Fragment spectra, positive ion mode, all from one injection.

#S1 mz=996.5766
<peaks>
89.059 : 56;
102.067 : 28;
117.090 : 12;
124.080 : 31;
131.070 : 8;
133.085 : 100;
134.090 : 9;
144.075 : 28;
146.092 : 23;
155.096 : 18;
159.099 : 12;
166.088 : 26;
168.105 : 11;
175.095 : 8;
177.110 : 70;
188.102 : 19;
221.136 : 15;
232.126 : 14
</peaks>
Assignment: By mass alone: 89.059 C4H9O2+. Commonly read as 89.059 (polyethylene glycol unit), though other structures fit. Formula: undetermined. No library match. Retention 4.9 min.

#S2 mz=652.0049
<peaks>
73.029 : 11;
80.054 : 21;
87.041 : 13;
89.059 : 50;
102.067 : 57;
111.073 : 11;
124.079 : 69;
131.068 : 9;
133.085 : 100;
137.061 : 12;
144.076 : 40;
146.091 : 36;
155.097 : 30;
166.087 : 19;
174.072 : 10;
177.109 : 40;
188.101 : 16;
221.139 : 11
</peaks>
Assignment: By mass alone: 89.059 C4H9O2+, 73.029 C3H5O2+. Commonly read as 89.059 (polyethylene glycol unit), though other structures fit. Formula: undetermined. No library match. Retention 5.0 min.

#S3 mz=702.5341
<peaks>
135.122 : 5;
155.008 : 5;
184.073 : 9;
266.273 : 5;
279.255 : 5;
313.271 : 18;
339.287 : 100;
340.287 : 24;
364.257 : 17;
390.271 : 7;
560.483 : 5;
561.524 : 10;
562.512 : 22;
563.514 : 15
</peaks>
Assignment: Tentative composition C39H77NO7P+. This scan alone may not settle the call. Retention 9.6 min.
Fragment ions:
184.073: C5H15NO4P+
313.271: C19H37O3+
339.287: C21H39O3+
340.287: C20H38NO3+
364.257: C18H39NO4P+
561.524: C37H69O3+ loss of C2H8NO4P
563.514: C33H72O4P+ loss of C6H5NO3

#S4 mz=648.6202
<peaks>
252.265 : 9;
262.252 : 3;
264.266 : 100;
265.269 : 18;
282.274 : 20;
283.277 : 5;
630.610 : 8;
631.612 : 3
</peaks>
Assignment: A weak lead: Cer 42:2;O2, C42H81NO3, [M+H]+. Retention 10.6 min.
Fragment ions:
252.265: C17H34N+
264.266: C18H34N+
630.610: C42H80NO2+ loss of H2O

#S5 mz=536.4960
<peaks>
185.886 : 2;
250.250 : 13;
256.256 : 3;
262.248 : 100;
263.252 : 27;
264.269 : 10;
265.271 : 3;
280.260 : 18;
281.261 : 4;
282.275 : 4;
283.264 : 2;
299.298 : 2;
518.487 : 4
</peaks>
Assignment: Ion formula C34H66NO3+; adduct and structure open. This scan alone may not settle the call. Much of the strong signal is not assigned to this ion. Retention 9.2 min.

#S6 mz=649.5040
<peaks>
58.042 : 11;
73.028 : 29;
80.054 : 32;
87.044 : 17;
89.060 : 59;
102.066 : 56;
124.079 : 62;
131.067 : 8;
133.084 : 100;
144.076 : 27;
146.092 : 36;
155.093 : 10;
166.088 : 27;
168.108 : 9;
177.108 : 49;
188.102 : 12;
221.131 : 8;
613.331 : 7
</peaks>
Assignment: By mass alone: 89.060 C4H9O2+, 87.044 C4H7O2+, 73.028 C3H5O2+. Commonly read as 89.060 (polyethylene glycol unit), though other structures fit. Formula: undetermined. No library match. Retention 5.0 min.

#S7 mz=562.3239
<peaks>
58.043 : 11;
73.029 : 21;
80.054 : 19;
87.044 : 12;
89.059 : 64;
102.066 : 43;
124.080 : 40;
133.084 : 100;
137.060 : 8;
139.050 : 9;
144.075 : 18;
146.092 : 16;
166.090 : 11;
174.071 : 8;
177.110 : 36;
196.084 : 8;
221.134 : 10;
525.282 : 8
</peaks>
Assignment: By mass alone: 89.059 C4H9O2+, 87.044 C4H7O2+, 73.029 C3H5O2+. Commonly read as 89.059 (polyethylene glycol unit), though other structures fit. Formula: undetermined. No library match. Retention 5.0 min.

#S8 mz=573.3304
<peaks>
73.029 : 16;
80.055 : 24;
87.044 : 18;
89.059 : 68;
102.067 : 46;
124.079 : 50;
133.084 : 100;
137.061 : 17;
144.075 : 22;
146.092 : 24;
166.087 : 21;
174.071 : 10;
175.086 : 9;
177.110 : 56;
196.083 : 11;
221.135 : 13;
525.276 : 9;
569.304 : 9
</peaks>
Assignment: By mass alone: 89.059 C4H9O2+, 87.044 C4H7O2+, 73.029 C3H5O2+. Commonly read as 89.059 (polyethylene glycol unit), though other structures fit. Formula: undetermined. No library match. Retention 5.0 min.

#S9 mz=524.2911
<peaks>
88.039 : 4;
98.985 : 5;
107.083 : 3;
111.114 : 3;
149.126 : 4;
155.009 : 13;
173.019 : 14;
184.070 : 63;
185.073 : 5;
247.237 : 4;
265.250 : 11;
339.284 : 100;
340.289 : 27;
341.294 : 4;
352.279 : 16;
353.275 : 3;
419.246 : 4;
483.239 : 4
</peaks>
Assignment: A weak lead: LPS 18:1, C24H46NO9P, [M+H]+. Retention 6.2 min.
Fragment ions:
98.985: H4O4P+
155.009: C3H8O5P+
173.019: C3H10O6P+
265.250: C18H33O+

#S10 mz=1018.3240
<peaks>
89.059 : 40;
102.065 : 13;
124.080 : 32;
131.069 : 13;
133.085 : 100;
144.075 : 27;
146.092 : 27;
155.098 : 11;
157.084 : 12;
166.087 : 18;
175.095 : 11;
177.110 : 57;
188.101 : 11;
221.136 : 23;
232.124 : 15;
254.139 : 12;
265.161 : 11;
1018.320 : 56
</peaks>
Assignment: By mass alone: 144.075 C5H10N3O2+, 89.059 C4H9O2+. Commonly read as 89.059 (polyethylene glycol unit), though other structures fit. Formula: undetermined. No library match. Retention 4.9 min.

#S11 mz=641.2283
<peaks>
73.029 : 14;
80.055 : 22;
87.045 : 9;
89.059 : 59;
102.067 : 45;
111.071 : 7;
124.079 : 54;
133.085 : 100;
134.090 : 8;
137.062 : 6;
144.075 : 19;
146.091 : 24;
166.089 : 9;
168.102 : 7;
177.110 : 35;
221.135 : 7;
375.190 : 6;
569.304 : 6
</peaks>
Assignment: By mass alone: 89.059 C4H9O2+, 87.045 C4H7O2+, 73.029 C3H5O2+. Commonly read as 89.059 (polyethylene glycol unit), though other structures fit. Formula: undetermined. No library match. Retention 5.0 min.

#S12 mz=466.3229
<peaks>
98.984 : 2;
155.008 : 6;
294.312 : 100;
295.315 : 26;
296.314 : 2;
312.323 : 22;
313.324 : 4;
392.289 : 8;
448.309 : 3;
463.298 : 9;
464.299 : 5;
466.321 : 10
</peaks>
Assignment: Probably LPE O-18:1, C23H48NO6P, as [M+H]+. This scan alone may not settle the call. Retention 6.7 min.
Fragment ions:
294.312: C20H40N+ loss of C3H9O6P
312.323: C20H42NO+ loss of C3H7O5P
392.289: C20H43NO4P+ loss of C3H6O2

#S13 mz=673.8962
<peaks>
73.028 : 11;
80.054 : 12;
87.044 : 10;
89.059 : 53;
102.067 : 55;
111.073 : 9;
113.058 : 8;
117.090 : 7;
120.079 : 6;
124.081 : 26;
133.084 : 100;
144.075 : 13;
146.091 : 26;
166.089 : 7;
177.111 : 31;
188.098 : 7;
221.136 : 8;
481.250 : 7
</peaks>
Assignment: By mass alone: 144.075 C5H10N3O2+, 89.059 C4H9O2+, 87.044 C4H7O2+, 73.028 C3H5O2+. Commonly read as 89.059 (polyethylene glycol unit), though other structures fit. Formula: undetermined. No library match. Retention 5.1 min.

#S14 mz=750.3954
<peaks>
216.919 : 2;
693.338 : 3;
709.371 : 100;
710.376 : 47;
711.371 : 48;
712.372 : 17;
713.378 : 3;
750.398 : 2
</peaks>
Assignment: Formula candidates: C34H66KNO12P+ (97% of fragment height). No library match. Retention 11.0 min.

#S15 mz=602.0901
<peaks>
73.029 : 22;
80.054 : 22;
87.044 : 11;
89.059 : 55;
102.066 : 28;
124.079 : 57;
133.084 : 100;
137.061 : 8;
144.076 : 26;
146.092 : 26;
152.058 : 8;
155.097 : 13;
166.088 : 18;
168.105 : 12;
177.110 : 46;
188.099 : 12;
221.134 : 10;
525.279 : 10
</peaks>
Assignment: By mass alone: 89.059 C4H9O2+, 87.044 C4H7O2+, 73.029 C3H5O2+. Commonly read as 89.059 (polyethylene glycol unit), though other structures fit. Formula: undetermined. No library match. Retention 5.0 min.

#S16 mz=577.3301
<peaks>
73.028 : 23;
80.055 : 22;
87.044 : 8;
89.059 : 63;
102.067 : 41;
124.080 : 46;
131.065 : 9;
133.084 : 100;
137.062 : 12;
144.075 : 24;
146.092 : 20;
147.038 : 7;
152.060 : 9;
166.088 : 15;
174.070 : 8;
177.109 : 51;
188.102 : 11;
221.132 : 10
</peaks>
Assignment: By mass alone: 89.059 C4H9O2+, 87.044 C4H7O2+, 73.028 C3H5O2+. Commonly read as 89.059 (polyethylene glycol unit), though other structures fit. Formula: undetermined. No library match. Retention 5.0 min.

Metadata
Species: Homo sapiens
Mass spectrometer: impact
This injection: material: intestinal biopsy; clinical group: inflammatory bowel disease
